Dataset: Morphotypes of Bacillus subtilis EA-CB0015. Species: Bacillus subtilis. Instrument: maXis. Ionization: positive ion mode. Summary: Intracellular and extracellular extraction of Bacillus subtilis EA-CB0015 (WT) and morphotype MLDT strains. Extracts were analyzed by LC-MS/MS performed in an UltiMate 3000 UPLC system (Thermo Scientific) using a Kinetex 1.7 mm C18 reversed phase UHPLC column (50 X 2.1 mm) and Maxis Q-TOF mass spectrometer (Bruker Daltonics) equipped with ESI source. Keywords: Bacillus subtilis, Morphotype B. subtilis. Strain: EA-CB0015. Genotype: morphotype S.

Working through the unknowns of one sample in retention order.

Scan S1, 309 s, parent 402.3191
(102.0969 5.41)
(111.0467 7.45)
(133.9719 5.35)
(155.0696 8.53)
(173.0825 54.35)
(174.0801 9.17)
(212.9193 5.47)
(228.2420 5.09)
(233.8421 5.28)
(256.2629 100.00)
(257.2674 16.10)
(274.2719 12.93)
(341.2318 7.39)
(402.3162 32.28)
Ranked ion formulas (unconfirmed): C22H44NO5+ (score 0.18, explains 36%). Precursor loses C6H10O4 to 256.2629.

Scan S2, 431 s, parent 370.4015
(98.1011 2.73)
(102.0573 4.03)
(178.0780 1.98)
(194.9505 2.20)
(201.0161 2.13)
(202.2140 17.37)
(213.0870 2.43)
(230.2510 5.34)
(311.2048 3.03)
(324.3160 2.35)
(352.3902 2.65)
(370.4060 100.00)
Best ion formula, uncertain: C24H52NO+. This scan alone may not settle the call.

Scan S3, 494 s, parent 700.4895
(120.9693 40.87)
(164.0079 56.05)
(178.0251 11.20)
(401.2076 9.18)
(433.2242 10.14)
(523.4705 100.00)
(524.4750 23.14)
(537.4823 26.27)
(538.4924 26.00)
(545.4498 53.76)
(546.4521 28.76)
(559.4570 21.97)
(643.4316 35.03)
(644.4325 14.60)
Likely formula C36H72NO8P ([M+Na]+, ion C36H72NNaO8P+). This scan alone may not settle the call.
Peak formulas, by exact mass: 643.4316: C33H65NaO8P+ loss of C3H7N; 401.2076: C18H35NaO6P+; 178.0251: C3H10NNaO4P+; 164.0079: C2H8NNaO4P+; 120.9693: C2H2O4P+

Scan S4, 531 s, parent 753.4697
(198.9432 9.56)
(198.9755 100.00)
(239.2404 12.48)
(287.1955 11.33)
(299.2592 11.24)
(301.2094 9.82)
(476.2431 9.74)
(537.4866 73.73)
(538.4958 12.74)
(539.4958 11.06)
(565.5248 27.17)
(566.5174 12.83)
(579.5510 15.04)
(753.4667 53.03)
Unknown.

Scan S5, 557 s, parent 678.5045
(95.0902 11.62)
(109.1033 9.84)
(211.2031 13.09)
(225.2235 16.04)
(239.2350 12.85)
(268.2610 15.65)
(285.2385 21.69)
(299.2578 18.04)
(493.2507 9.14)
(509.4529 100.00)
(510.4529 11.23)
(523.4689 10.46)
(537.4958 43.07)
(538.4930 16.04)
Best ion formula, uncertain: C36H73NO8P+. Likely class: Glycerophospholipids.
Peak formulas, by exact mass: 510.4529: C31H60NO4+; 299.2578: C18H35O3+; 225.2235: C15H29O+

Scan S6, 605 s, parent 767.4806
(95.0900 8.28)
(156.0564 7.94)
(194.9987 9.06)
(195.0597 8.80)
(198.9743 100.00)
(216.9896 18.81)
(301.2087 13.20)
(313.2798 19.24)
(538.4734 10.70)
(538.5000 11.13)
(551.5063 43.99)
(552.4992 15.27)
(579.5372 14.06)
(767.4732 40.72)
Best ion formula, uncertain: C40H73NaO10P+.

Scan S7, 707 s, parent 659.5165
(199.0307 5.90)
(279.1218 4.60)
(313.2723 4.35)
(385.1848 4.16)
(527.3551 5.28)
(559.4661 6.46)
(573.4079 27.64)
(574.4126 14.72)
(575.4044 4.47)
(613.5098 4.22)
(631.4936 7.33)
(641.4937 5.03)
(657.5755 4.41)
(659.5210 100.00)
Precursor loses CH2O2 to 613.5098.
